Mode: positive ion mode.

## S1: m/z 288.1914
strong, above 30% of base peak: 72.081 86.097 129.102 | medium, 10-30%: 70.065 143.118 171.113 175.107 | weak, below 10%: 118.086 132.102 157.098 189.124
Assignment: [M+H]+ of C13H25N3O4; a weak lead is Ile-Gly-Val, CCC(C)C(N)C(=O)NCC(=O)NC(C(=O)O)C(C)C or something close to it. (p = 0.55). tR 118 s.
Peak assignments: 70.065: C4H8N+ | 72.081: C4H10N+ | 86.097: C5H12N+ | 118.086: C5H12NO2+ | 132.102: C6H14NO2+ | 143.118: C7H15N2O+ | 157.098: C7H13N2O2+ | 171.113: C8H15N2O2+ | 175.107: C7H15N2O3+ | 189.124: C8H17N2O3+
Structure candidates for C13H25N3O4 [M+H]+, most likely first: 0.55 Ile-Gly-Val, CCC(C)C(N)C(=O)NCC(=O)NC(C(=O)O)C(C)C | 0.06 Leu-Gly-Val, CC(C)CC(N)C(=O)NCC(=O)NC(C(=O)O)C(C)C | 0.39 other

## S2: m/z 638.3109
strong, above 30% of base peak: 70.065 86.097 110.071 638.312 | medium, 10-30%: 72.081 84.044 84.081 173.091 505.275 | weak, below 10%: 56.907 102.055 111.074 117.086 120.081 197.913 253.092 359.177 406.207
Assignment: Best ion formula, uncertain: C26H45N7NaO10+. This ion alone may not settle the call. (p = 0.52). tR 119 s.
Peak assignments: 70.065: C4H8N+ | 72.081: C4H10N+ | 84.044: C4H6NO+ | 84.081: C5H10N+ | 86.097: C5H12N+ | 102.055: C4H8NO2+ | 110.071: C5H8N3+ | 120.081: C8H10N+ | 173.091: C7H13N2O3+ | 253.092: C9H17O8+ | 638.312: C26H45N7NaO10+ precursor

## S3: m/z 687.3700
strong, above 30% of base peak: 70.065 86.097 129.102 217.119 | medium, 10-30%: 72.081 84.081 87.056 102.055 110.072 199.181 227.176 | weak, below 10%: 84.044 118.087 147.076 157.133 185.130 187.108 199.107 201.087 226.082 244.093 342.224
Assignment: Fragments with one fitting formula: 147.076 C5H11N2O3+, 118.087 C5H12NO2+, 110.072 C5H8N3+, 102.055 C4H8NO2+, 87.056 C3H7N2O+, 86.097 C5H12N+, 84.081 C5H10N+, 84.044 C4H6NO+, 72.081 C4H10N+, 70.065 C4H8N+. Commonly read as 86.097 (leucine or isoleucine immonium), 84.081 (lysine or pipecolate immonium), 70.065 (proline immonium), though other structures fit. tR 119 s.

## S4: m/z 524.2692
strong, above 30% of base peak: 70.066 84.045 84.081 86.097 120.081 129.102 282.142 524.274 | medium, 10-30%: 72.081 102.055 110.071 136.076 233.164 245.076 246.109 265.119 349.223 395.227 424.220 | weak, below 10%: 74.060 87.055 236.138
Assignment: Losses from the precursor: C5H7NO3 to 395.227. Fragments with one fitting formula: 136.076 C8H10NO+, 120.081 C8H10N+, 110.071 C5H8N3+, 102.055 C4H8NO2+, 87.055 C3H7N2O+, 86.097 C5H12N+, 84.081 C5H10N+, 84.045 C4H6NO+, 74.060 C3H8NO+, 72.081 C4H10N+, 70.066 C4H8N+. Commonly read as 136.076 (tyrosine immonium), 120.081 (phenylalanine immonium), 110.071 (histidine immonium), though other structures fit. tR 120 s.

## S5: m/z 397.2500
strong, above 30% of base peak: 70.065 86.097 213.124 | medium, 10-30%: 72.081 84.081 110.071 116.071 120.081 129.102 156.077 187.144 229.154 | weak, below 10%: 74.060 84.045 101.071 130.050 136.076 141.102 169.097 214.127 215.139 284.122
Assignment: Fragments with one fitting formula: 169.097 C8H13N2O2+, 156.077 C6H10N3O2+, 136.076 C8H10NO+, 120.081 C8H10N+, 116.071 C5H10NO2+, 110.071 C5H8N3+, 101.071 C4H9N2O+, 86.097 C5H12N+, 84.081 C5H10N+, 84.045 C4H6NO+, 72.081 C4H10N+, 70.065 C4H8N+. Commonly read as 110.071 (histidine immonium), 86.097 (leucine or isoleucine immonium), 70.065 (proline immonium), though other structures fit. tR 120 s.

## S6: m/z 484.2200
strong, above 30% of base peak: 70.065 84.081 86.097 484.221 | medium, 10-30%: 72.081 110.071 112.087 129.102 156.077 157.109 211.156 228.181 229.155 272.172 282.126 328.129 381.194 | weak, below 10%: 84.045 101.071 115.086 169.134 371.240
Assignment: Fragments with one fitting formula: 169.134 C9H17N2O+, 157.109 C6H13N4O+, 156.077 C6H10N3O2+, 115.086 C5H11N2O+, 112.087 C5H10N3+, 110.071 C5H8N3+, 101.071 C4H9N2O+, 86.097 C5H12N+, 84.081 C5H10N+, 84.045 C4H6NO+, 72.081 C4H10N+, 70.065 C4H8N+. Commonly read as 110.071 (histidine immonium), 86.097 (leucine or isoleucine immonium), 84.081 (lysine or pipecolate immonium), though other structures fit. tR 120 s.

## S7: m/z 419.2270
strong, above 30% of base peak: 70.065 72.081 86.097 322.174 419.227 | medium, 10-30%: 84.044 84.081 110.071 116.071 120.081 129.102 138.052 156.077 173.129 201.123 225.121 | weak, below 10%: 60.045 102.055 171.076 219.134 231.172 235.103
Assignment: Fragments with one fitting formula: 173.129 C8H17N2O2+, 171.076 C7H11N2O3+, 156.077 C6H10N3O2+, 120.081 C8H10N+, 116.071 C5H10NO2+, 110.071 C5H8N3+, 102.055 C4H8NO2+, 86.097 C5H12N+, 84.081 C5H10N+, 84.044 C4H6NO+, 72.081 C4H10N+, 70.065 C4H8N+, 60.045 C2H6NO+. Commonly read as 110.071 (histidine immonium), 86.097 (leucine or isoleucine immonium), 84.081 (lysine or pipecolate immonium), though other structures fit. tR 120 s.

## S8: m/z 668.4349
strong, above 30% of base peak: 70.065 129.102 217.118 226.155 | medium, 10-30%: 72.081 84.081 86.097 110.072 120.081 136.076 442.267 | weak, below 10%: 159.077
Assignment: Best ion formula, uncertain: C32H58N7O8+. This ion alone may not settle the call. (p = 0.69). tR 121 s.
Peak assignments: 70.065: C4H8N+ | 72.081: C4H10N+ | 84.081: C5H10N+ | 86.097: C5H12N+ | 110.072: C5H8N3+ | 120.081: C8H10N+ | 136.076: C8H10NO+ | 159.077: C6H11N2O3+ | 217.118: C9H17N2O4+ | 226.155: C11H20N3O2+ | 442.267: C20H36N5O6+

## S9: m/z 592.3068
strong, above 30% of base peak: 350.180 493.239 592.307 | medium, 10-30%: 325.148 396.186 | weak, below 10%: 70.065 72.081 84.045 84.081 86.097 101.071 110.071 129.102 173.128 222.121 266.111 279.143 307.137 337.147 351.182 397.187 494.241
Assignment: Best ion formula, uncertain: C25H43N7NaO8+. (p = 0.59). tR 121 s.
Peak assignments: 70.065: C4H8N+ | 72.081: C4H10N+ | 84.045: C4H6NO+ | 84.081: C5H10N+ | 86.097: C5H12N+ | 101.071: C4H9N2O+ | 110.071: C5H8N3+ | 173.128: C8H17N2O2+ | 222.121: C9H17N3NaO2+ | 266.111: C10H17N3NaO4+ | 325.148: C12H22N4NaO5+ | 337.147: C10H21N6O7+ | 493.239: C20H34N6NaO7+ | 592.307: C25H43N7NaO8+ precursor

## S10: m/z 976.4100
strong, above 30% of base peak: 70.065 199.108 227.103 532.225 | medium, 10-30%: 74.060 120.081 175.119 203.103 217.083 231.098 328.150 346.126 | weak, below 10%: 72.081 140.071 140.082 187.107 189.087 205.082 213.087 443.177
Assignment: Fragments with one fitting formula: 140.082 C6H10N3O+, 120.081 C8H10N+, 74.060 C3H8NO+, 72.081 C4H10N+, 70.065 C4H8N+. Commonly read as 120.081 (phenylalanine immonium), 70.065 (proline immonium), though other structures fit. tR 122 s.

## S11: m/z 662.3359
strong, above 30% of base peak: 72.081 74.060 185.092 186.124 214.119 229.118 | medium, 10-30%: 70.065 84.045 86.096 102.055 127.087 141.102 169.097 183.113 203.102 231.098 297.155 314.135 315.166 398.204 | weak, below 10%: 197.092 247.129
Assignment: Ion C27H48N7O12+, likely [M+H]+ of C27H47N7O12; structure open. (p = 0.90). tR 122 s.
Peak assignments: 70.065: C4H8N+ | 72.081: C4H10N+ | 74.060: C3H8NO+ | 84.045: C4H6NO+ | 86.096: C5H12N+ | 102.055: C4H8NO2+ | 127.087: C6H11N2O+ | 141.102: C7H13N2O+ | 169.097: C8H13N2O2+ | 183.113: C9H15N2O2+ | 185.092: C8H13N2O3+ | 186.124: C8H16N3O2+ | 197.092: C9H13N2O3+ | 203.102: C8H15N2O4+ | 214.119: C9H16N3O3+ | 229.118: C10H17N2O4+ | 231.098: C9H15N2O5+ | 247.129: C10H19N2O5+ | 398.204: C17H28N5O6+
Structure candidates for C27H47N7O12 [M+H]+, most likely first: 0.20 CC(C)C(NC(=O)C(CCC(=O)O)NC(=O)C(NC(=O)C(NC(=O)C(NC(=O)C(N)CC(N)=O)C(C)C)C(C)O)C(C)O)C(=O)O (in silico) | 0.80 other

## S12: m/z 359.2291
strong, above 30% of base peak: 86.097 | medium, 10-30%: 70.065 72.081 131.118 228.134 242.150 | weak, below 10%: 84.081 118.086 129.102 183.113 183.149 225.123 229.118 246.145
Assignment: [M+H]+ of C16H30N4O5; a weak lead is Ile-Gln-Val, CCC(C)C(N)C(=O)NC(CCC(N)=O)C(=O)NC(C(=O)O)C(C)C or something close to it. Class: Carboxylic acids and derivatives. (p = 0.52). tR 122 s.
Peak assignments: 70.065: C4H8N+ | 72.081: C4H10N+ | 84.081: C5H10N+ | 86.097: C5H12N+ | 118.086: C5H12NO2+ | 131.118: C6H15N2O+ | 183.113: C9H15N2O2+ | 183.149: C10H19N2O+ | 225.123: C11H17N2O3+ | 228.134: C10H18N3O3+ | 229.118: C10H17N2O4+ | 242.150: C11H20N3O3+ | 246.145: C10H20N3O4+
Structure candidates for C16H30N4O5 [M+H]+, most likely first: 0.38 Ile-Gln-Val, CCC(C)C(N)C(=O)NC(CCC(N)=O)C(=O)NC(C(=O)O)C(C)C | 0.11 Leu-Gln-Val, CC(C)CC(N)C(=O)NC(CCC(N)=O)C(=O)NC(C(=O)O)C(C)C | 0.51 other

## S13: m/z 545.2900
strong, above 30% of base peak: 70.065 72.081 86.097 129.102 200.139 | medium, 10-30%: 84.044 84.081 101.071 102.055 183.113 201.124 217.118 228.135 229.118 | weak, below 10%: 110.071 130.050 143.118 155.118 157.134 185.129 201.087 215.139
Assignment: Fragments with one fitting formula: 157.134 C8H17N2O+, 155.118 C8H15N2O+, 143.118 C7H15N2O+, 130.050 C5H8NO3+, 110.071 C5H8N3+, 102.055 C4H8NO2+, 101.071 C4H9N2O+, 86.097 C5H12N+, 84.081 C5H10N+, 84.044 C4H6NO+, 72.081 C4H10N+, 70.065 C4H8N+. Commonly read as 86.097 (leucine or isoleucine immonium), 84.081 (lysine or pipecolate immonium), 70.065 (proline immonium), though other structures fit. tR 122 s.

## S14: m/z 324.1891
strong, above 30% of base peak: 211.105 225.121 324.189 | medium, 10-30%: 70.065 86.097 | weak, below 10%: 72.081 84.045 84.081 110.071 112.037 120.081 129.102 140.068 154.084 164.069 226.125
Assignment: Ion C14H27N3NaO4+, likely [M+Na]+ of C14H27N3O4; structure open. (p = 0.86). tR 122 s.
Peak assignments: 70.065: C4H8N+ | 72.081: C4H10N+ | 84.045: C4H6NO+ | 84.081: C5H10N+ | 86.097: C5H12N+ | 110.071: C5H8N3+ | 112.037: C3H7NNaO2+ | 120.081: C8H10N+ | 140.068: C5H11NNaO2+ | 154.084: C6H13NNaO2+ | 164.069: C7H11NNaO2+ | 211.105: C8H16N2NaO3+ | 225.121: C9H18N2NaO3+ | 324.189: C14H27N3NaO4+ precursor

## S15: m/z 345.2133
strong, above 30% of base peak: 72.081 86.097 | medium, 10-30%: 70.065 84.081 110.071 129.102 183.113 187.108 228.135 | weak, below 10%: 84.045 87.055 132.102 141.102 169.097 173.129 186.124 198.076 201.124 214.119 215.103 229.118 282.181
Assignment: Ion C15H29N4O5+, likely [M+H]+ of C15H28N4O5; structure open. (p = 0.95). tR 123 s.
Peak assignments: 70.065: C4H8N+ | 72.081: C4H10N+ | 84.045: C4H6NO+ | 84.081: C5H10N+ | 86.097: C5H12N+ | 87.055: C3H7N2O+ | 110.071: C5H8N3+ | 132.102: C6H14NO2+ | 141.102: C7H13N2O+ | 169.097: C8H13N2O2+ | 173.129: C8H17N2O2+ | 183.113: C9H15N2O2+ | 186.124: C8H16N3O2+ | 187.108: C8H15N2O3+ | 198.076: C9H12NO4+ | 201.124: C9H17N2O3+ | 214.119: C9H16N3O3+ | 215.103: C9H15N2O4+ | 228.135: C10H18N3O3+ | 229.118: C10H17N2O4+ | 282.181: C14H24N3O3+
Structure candidates for C15H28N4O5 [M+H]+, most likely first: 0.15 Val-Asn-Ile, CCC(C)C(NC(=O)C(CC(N)=O)NC(=O)C(N)C(C)C)C(=O)O | 0.85 other

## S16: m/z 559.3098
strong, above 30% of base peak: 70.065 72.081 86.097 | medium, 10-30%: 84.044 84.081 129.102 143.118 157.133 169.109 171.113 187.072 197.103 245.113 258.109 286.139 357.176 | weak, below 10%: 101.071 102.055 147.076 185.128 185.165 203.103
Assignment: Best ion formula, uncertain: C24H43N6O9+. (p = 0.69). tR 123 s.
Peak assignments: 70.065: C4H8N+ | 72.081: C4H10N+ | 84.044: C4H6NO+ | 84.081: C5H10N+ | 86.097: C5H12N+ | 101.071: C4H9N2O+ | 102.055: C4H8NO2+ | 143.118: C7H15N2O+ | 147.076: C5H11N2O3+ | 157.133: C8H17N2O+ | 169.109: C7H13N4O+ | 171.113: C8H15N2O2+ | 185.128: C9H17N2O2+ | 185.165: C10H21N2O+ | 187.072: C7H11N2O4+ | 197.103: C8H13N4O2+ | 203.103: C8H15N2O4+ | 245.113: C10H17N2O5+ | 258.109: C10H16N3O5+ | 286.139: C12H20N3O5+

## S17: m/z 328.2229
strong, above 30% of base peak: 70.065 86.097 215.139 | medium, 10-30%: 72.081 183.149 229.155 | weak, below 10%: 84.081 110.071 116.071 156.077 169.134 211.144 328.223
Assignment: [M+H]+ of C16H29N3O4; a weak lead is CCC(C)C(NC(=O)C1CCCN1C(=O)C(N)C(C)C)C(=O)O or something close to it. Class: Carboxylic acids and derivatives. (p = 0.52). tR 123 s.
Peak assignments: 70.065: C4H8N+ | 72.081: C4H10N+ | 84.081: C5H10N+ | 86.097: C5H12N+ | 110.071: C5H8N3+ | 116.071: C5H10NO2+ | 156.077: C6H10N3O2+ | 169.134: C9H17N2O+ | 183.149: C10H19N2O+ | 211.144: C11H19N2O2+ | 215.139: C10H19N2O3+ | 229.155: C11H21N2O3+ | 328.223: C16H30N3O4+ precursor
Structure candidates for C16H29N3O4 [M+H]+, most likely first: 0.28 Ile-Pro-Val, CCC(C)C(N)C(=O)N1CCCC1C(=O)NC(C(=O)O)C(C)C | 0.10 Leu-Pro-Val, CC(C)CC(N)C(=O)N1CCCC1C(=O)NC(C(=O)O)C(C)C | 0.03 CCC(C)C(NC(=O)C1CCCN1C(=O)C(N)C(C)C)C(=O)O | 0.59 other

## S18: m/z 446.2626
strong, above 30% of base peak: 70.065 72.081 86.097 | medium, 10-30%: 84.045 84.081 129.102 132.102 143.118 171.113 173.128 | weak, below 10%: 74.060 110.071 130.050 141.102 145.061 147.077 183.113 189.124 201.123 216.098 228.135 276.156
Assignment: Best ion formula, uncertain: C19H36N5O7+. (p = 0.84). tR 123 s.
Peak assignments: 70.065: C4H8N+ | 72.081: C4H10N+ | 74.060: C3H8NO+ | 84.045: C4H6NO+ | 84.081: C5H10N+ | 86.097: C5H12N+ | 110.071: C5H8N3+ | 130.050: C5H8NO3+ | 132.102: C6H14NO2+ | 141.102: C7H13N2O+ | 143.118: C7H15N2O+ | 145.061: C5H9N2O3+ | 147.077: C5H11N2O3+ | 171.113: C8H15N2O2+ | 173.128: C8H17N2O2+ | 183.113: C9H15N2O2+ | 189.124: C8H17N2O3+ | 201.123: C9H17N2O3+ | 216.098: C8H14N3O4+ | 228.135: C10H18N3O3+ | 276.156: C11H22N3O5+

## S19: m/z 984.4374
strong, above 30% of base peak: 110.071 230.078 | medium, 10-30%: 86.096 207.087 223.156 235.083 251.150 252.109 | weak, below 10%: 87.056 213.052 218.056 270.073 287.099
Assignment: Fragments with one fitting formula: 110.071 C5H8N3+, 86.096 C5H12N+. Commonly read as 110.071 (histidine immonium), though other structures fit. tR 124 s.

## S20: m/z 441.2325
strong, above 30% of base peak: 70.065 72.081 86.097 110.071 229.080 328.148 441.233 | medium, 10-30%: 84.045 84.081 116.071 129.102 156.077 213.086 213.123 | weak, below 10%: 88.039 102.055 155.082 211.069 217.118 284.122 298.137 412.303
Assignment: Best ion formula, uncertain: C18H34N4NaO7+. (p = 0.51). tR 124 s.
Peak assignments: 70.065: C4H8N+ | 72.081: C4H10N+ | 84.045: C4H6NO+ | 84.081: C5H10N+ | 86.097: C5H12N+ | 88.039: C3H6NO2+ | 102.055: C4H8NO2+ | 110.071: C5H8N3+ | 116.071: C5H10NO2+ | 155.082: C7H11N2O2+ | 156.077: C6H10N3O2+ | 211.069: C7H12N2NaO4+ | 213.086: C7H14N2NaO4+ | 213.123: C10H17N2O3+ | 217.118: C9H17N2O4+ | 229.080: C7H14N2NaO5+ | 284.122: C10H19N3NaO5+ | 298.137: C11H21N3NaO5+ | 328.148: C12H23N3NaO6+ | 441.233: C18H34N4NaO7+ precursor

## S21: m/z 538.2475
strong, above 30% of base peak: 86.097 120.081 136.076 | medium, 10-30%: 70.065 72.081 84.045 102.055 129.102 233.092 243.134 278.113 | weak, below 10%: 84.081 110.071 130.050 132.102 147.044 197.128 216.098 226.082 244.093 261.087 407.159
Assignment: Fragments with one fitting formula: 136.076 C8H10NO+, 132.102 C6H14NO2+, 130.050 C5H8NO3+, 120.081 C8H10N+, 110.071 C5H8N3+, 102.055 C4H8NO2+, 86.097 C5H12N+, 84.081 C5H10N+, 84.045 C4H6NO+, 72.081 C4H10N+, 70.065 C4H8N+. Commonly read as 136.076 (tyrosine immonium), 120.081 (phenylalanine immonium), 86.097 (leucine or isoleucine immonium), though other structures fit. tR 125 s.

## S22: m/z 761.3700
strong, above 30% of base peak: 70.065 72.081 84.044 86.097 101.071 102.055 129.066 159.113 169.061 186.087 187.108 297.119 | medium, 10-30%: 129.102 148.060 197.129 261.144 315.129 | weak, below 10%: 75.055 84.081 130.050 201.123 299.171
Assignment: Fragments with one fitting formula: 169.061 C7H9N2O3+, 159.113 C7H15N2O2+, 130.050 C5H8NO3+, 129.066 C5H9N2O2+, 102.055 C4H8NO2+, 101.071 C4H9N2O+, 86.097 C5H12N+, 84.081 C5H10N+, 84.044 C4H6NO+, 75.055 C2H7N2O+, 72.081 C4H10N+, 70.065 C4H8N+. Commonly read as 86.097 (leucine or isoleucine immonium), 84.044 (glutamate or glutamine fragment), 70.065 (proline immonium), though other structures fit. tR 125 s.

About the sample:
Source: Mus musculus
Acquired on: Q Exactive
Study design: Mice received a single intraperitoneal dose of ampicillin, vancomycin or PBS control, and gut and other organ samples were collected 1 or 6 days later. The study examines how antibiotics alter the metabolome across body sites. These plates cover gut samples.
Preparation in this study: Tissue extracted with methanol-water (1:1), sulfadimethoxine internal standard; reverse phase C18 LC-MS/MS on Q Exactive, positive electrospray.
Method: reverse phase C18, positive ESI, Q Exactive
Material: duodenum
Extract: methanol-water (1:1)
Study: ABX 3D Mouse Plates 1-16
Keywords: 3DMouse
Repository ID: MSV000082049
